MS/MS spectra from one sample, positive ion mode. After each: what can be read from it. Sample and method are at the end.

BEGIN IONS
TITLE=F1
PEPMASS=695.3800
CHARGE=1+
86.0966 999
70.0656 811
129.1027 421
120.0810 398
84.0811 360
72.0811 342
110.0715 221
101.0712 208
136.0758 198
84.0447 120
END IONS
By mass alone: 136.0758 C8H10NO+, 120.0810 C8H10N+, 110.0715 C5H8N3+, 101.0712 C4H9N2O+, 86.0966 C5H12N+, 84.0811 C5H10N+, 84.0447 C4H6NO+, 72.0811 C4H10N+, 70.0656 C4H8N+. Possible markers: 136.0758 (tyrosine immonium), 120.0810 (phenylalanine immonium), 110.0715 (histidine immonium). No formula scored well. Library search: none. Eluted at 3.9 min.

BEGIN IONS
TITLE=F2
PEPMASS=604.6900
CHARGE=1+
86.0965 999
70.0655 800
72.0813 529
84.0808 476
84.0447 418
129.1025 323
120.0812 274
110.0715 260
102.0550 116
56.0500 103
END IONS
By mass alone: 120.0812 C8H10N+, 110.0715 C5H8N3+, 102.0550 C4H8NO2+, 86.0965 C5H12N+, 84.0808 C5H10N+, 84.0447 C4H6NO+, 72.0813 C4H10N+, 70.0655 C4H8N+, 56.0500 C3H6N+. Possible markers: 120.0812 (phenylalanine immonium), 110.0715 (histidine immonium), 86.0965 (leucine or isoleucine immonium). No formula scored well. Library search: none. Eluted at 4.0 min.

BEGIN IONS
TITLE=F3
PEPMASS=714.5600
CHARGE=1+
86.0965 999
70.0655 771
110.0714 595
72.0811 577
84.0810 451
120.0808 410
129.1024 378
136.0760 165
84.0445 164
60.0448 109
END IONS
By mass alone: 136.0760 C8H10NO+, 120.0808 C8H10N+, 110.0714 C5H8N3+, 86.0965 C5H12N+, 84.0810 C5H10N+, 84.0445 C4H6NO+, 72.0811 C4H10N+, 70.0655 C4H8N+, 60.0448 C2H6NO+. Possible markers: 136.0760 (tyrosine immonium), 120.0808 (phenylalanine immonium), 110.0714 (histidine immonium). No formula scored well. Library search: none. Eluted at 4.7 min.

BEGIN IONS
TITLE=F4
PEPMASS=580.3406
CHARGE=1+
179.0488 999
76.0218 773 C2H6NS+
162.0221 760 C5H8NO3S+
81.0700 517 C6H9+
95.0856 258 C7H11+
233.0595 249
104.1071 238 C5H14NO+
121.1012 202 C9H13+
116.0166 175 C4H6NOS+
109.1012 157 C8H13+
END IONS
[M+H]+ of C30H49N3O6S; a weak lead is CC(C)=CCCC(C)=CCCC(C)=CCCC(C)=CCSCC(NC(=O)CCC(N)C(=O)O)C(=O)NCC(=O)O or something close to it. Eluted at 6.0 min.
Candidates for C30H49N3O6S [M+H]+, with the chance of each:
  CC(C)=CCCC(C)=CCCC(C)=CCCC(C)=CCSCC(NC(=O)CCC(N)C(=O)O)C(=O)NCC(=O)O 0.53
  CC(C)=CCCC(C)=CCCC(C)=CCCC(C)=CCNC(CCC(=O)NC(CS)C(=O)NCC(=O)O)C(=O)O 0.08
  other 0.39

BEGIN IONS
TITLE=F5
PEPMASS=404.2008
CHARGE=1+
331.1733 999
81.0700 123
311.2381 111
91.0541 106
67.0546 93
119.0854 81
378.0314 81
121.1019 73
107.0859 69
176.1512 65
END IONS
By mass alone: 121.1019 C9H13+, 119.0854 C9H11+, 107.0859 C8H11+, 91.0541 C7H7+, 81.0700 C6H9+, 67.0546 C5H7+. Tentative formulas, best first: C21H30N3O3S+ 0.24. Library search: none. Eluted at 7.7 min.

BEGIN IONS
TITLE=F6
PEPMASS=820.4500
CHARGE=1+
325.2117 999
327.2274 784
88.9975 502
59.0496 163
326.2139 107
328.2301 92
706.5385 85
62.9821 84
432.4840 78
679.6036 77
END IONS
By mass alone: 59.0496 C3H7O+. No formula scored well. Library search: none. Eluted at 7.8 min.

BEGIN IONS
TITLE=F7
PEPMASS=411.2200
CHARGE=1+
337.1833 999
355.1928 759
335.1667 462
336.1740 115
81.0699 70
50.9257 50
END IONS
By mass alone: 81.0699 C6H9+. Tentative formulas, best first: C24H32N2O2P+ 0.12. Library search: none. Eluted at 8.4 min.

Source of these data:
Sample origin: Mus musculus
MS platform: Q Exactive
Preparation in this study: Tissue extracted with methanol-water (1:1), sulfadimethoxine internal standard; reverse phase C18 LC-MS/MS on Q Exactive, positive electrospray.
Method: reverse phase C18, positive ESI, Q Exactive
Extract: methanol-water (1:1)
Material: ileum
Project: ABX 3D Mouse Plates 1-16
